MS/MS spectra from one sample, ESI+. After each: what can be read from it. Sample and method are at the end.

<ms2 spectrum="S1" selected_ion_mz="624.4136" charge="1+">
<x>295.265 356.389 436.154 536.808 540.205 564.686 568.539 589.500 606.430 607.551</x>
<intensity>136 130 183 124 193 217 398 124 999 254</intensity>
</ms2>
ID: Ion formula probably C38H59NO4P+. Another ion of the same compound would help confirm this. Retention time: 3378 s.

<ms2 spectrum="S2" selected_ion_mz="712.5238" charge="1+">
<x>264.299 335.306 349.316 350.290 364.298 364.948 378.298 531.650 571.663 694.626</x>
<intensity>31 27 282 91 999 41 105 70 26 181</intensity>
<assignment>"" "" "" "" "" "" "C23H40NO3+" "" "" ""</assignment>
</ms2>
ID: The ion is C40H75NO7P+. Class: Glycerophospholipids. This scan alone may not settle the call. Retention time: 3423 s.

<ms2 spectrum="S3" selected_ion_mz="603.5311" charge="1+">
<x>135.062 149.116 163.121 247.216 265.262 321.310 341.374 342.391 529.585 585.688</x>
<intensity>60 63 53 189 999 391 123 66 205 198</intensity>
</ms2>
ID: The ion is C39H71O4+. This scan alone may not settle the call. Much of the strong signal is not assigned to this ion. Retention time: 3426 s.

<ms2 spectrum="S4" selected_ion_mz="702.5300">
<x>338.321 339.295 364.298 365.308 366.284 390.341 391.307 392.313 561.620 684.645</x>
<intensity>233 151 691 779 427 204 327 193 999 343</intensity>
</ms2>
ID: Ion formula probably C39H75NO7P+. What was isolated is the M+2 isotope of that ion. Retention time: 3438 s.

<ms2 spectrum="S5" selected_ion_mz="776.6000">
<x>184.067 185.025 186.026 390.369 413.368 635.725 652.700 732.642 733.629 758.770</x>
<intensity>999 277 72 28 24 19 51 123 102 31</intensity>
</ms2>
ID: Ion formula probably C46H82NO8+. Much of the strong signal is not assigned to this ion. Retention time: 3483 s.

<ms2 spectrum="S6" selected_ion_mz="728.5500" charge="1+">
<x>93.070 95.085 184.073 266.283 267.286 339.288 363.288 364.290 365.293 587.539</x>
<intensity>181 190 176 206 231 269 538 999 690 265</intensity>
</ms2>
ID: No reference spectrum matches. No confident formula. By mass alone: 95.085 C7H11+, 93.070 C7H9+. Retention time: 3489 s.

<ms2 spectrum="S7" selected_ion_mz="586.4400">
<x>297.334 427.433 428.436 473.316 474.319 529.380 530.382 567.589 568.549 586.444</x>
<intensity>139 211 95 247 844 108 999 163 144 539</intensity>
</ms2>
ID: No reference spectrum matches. Candidate ion formulas, none certain: C36H60NO5+ (54% of fragment height). Retention time: 3496 s.

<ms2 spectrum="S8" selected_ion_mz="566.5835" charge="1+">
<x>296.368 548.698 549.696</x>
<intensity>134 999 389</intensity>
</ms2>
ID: Ion formula probably C37H76NO2+. This scan alone may not settle the call. Retention time: 3523 s.

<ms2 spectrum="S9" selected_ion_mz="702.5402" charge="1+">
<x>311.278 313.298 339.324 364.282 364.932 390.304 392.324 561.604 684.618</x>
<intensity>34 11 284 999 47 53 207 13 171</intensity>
<assignment>"" "" "C22H43O2+" "C22H38NO3+" "" "" "" "" ""</assignment>
</ms2>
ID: Ion C39H77NO7P+, likely [M+H]+ of C39H76NO7P; structure open. Class: Glycerophospholipids. This scan alone may not settle the call. Retention time: 3562 s.

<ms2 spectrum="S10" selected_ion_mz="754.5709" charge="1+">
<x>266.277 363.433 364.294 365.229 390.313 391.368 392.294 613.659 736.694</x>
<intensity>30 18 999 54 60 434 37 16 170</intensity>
<assignment>"" "" "C19H43NO3P+" "" "" "" "" "" ""</assignment>
</ms2>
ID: Ion formula probably C43H81NO7P+. Retention time: 3617 s.

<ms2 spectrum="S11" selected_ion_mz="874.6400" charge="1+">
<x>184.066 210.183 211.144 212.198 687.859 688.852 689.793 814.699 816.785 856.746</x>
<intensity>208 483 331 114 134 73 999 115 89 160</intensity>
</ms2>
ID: Ion formula probably C48H91NO10P+. What was isolated is the M+2 isotope of that ion. Retention time: 3619 s.

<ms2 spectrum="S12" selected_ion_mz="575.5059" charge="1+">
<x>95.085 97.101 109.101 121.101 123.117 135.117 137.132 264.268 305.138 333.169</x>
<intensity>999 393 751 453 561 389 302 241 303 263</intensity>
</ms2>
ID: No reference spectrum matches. No confident formula. By mass alone: 137.132 C10H17+, 135.117 C10H15+, 123.117 C9H15+, 121.101 C9H13+, 109.101 C8H13+, 97.101 C7H13+, 95.085 C7H11+. Retention time: 3639 s.

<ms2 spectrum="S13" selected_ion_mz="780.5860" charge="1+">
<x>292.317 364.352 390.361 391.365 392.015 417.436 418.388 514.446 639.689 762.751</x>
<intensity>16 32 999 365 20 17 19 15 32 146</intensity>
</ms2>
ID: Tentatively the lipid PE 40:3 (C45H84NO8P, [M+H-H2O]+). This scan alone may not settle the call. Retention time: 3647 s.

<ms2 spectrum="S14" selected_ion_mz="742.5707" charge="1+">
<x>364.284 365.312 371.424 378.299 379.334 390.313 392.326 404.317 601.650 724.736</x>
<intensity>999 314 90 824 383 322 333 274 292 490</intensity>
<assignment>"C22H38NO3+" "" "" "C23H40NO3+" "" "" "C21H47NO3P+" "C25H42NO3+" "" ""</assignment>
</ms2>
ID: Ion formula probably C42H81NO7P+. Retention time: 3649 s.

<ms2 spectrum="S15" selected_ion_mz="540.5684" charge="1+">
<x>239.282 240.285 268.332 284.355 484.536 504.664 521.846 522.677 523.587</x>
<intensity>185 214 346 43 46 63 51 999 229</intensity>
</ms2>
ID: Ion formula probably C35H74NO2+. This scan alone may not settle the call. Retention time: 3649 s.

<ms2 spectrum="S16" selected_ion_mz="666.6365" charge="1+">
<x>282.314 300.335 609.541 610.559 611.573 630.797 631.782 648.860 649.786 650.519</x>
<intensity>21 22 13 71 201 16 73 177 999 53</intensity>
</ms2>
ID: The ion is C42H84NO4+. This scan alone may not settle the call. Much of the strong signal is not assigned to this ion. Retention time: 3656 s.

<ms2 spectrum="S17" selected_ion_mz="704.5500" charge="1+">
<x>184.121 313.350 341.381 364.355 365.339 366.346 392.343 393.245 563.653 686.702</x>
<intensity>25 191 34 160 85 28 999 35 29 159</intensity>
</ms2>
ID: Ion formula probably C39H79NO7P+. This scan alone may not settle the call. Retention time: 3664 s.

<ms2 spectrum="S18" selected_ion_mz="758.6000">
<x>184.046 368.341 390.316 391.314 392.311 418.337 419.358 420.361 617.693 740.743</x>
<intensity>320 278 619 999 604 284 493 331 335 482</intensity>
<assignment>"" "" "C28H40N+" "" "" "" "" "C23H51NO3P+" "" ""</assignment>
</ms2>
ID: Ion formula probably C43H85NO7P+. Retention time: 3695 s.

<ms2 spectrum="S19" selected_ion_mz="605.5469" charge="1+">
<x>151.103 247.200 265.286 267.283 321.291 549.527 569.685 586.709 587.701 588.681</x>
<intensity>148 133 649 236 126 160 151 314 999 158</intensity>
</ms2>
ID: The ion is C39H73O4+. This scan alone may not settle the call. Retention time: 3706 s.

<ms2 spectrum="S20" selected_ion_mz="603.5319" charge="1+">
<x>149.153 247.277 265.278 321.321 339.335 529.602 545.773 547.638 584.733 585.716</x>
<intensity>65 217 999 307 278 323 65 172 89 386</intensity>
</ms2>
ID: Ion formula probably C39H71O4+. Much of the strong signal is not assigned to this ion. Retention time: 3735 s.

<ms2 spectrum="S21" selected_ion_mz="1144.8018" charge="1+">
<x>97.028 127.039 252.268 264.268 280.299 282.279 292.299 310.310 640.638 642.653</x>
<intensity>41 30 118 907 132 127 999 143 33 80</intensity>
<assignment>"C5H5O2+" "" "C17H34N+" "C18H34N+" "C19H38N+" "C18H36NO+" "C20H38N+" "C20H40NO+" "" "C44H84NO+"</assignment>
</ms2>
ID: Ion formula probably C62H114NO17+. Retention time: 3736 s.

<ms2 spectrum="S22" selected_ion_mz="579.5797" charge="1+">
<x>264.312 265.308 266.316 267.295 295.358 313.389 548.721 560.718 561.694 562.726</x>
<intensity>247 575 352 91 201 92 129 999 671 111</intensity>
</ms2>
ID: The ion is C37H75N2O2+. This scan alone may not settle the call. Retention time: 3750 s.

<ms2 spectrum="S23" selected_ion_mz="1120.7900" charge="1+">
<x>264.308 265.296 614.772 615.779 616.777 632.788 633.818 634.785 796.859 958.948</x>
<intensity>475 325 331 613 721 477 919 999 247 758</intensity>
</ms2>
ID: Ion formula probably C60H112NO17+. What was isolated is the M+2 isotope of that ion. Retention time: 3753 s.

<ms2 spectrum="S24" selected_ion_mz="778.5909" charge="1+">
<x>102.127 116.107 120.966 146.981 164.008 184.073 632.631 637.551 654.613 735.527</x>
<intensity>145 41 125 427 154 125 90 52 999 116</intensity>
<assignment>"" "" "" "" "" "C5H15NO4P+" "" "C36H78O6P+ (C6H7NO3 lost)" "" ""</assignment>
</ms2>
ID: Ion formula probably C42H85NO9P+. Retention time: 3756 s.

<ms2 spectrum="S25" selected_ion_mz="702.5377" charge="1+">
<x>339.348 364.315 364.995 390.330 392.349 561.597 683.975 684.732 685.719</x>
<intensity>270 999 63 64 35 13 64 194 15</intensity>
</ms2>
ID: Ion formula probably C39H77NO7P+. This scan alone may not settle the call. Retention time: 3757 s.

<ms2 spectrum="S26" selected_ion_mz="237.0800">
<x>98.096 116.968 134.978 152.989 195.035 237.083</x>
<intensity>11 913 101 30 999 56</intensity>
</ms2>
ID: Likely calcium adduct ion: CaC8H21O3S+. Retention time: 3768 s.

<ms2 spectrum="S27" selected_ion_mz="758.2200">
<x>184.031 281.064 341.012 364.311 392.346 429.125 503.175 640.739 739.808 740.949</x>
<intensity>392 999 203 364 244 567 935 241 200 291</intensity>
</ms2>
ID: Likely siloxane background ion. This scan alone may not settle the call. Retention time: 3868 s.

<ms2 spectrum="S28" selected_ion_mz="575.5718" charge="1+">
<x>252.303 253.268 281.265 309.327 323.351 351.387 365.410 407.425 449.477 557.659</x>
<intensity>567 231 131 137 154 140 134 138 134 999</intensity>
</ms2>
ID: The ion is C39H75O2+. Another ion of the same compound would help confirm this. Much of the strong signal is not assigned to this ion. Retention time: 3875 s.

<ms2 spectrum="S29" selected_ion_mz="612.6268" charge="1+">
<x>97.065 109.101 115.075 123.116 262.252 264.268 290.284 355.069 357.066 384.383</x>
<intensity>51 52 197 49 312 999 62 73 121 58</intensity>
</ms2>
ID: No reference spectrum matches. Candidate ion formulas, none certain: C39H82NO3+ (83% of fragment height). The first would be C39H81NO3 as [M+H]+. Assuming C39H82NO3+: main product ions: 384.383 C24H50NO2+, 290.284 C20H36N+, 264.268 C18H34N+, 262.252 C18H32N+, 123.116 C9H15+, 115.075 C6H11O2+, 109.101 C8H13+, 97.065 C6H9O+. Retention time: 3896 s.

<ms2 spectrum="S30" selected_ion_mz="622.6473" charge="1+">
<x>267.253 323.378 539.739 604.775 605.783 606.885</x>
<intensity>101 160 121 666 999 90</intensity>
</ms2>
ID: Ion formula probably C41H84NO2+. Retention time: 3904 s.

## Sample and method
Species: Homo sapiens
Instrument: LTQ Orbitrap Velos
Method: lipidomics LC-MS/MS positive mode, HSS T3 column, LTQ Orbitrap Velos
Treatment: mock infection
Time: 36 h
Material: primary human airway epithelial cells
Project: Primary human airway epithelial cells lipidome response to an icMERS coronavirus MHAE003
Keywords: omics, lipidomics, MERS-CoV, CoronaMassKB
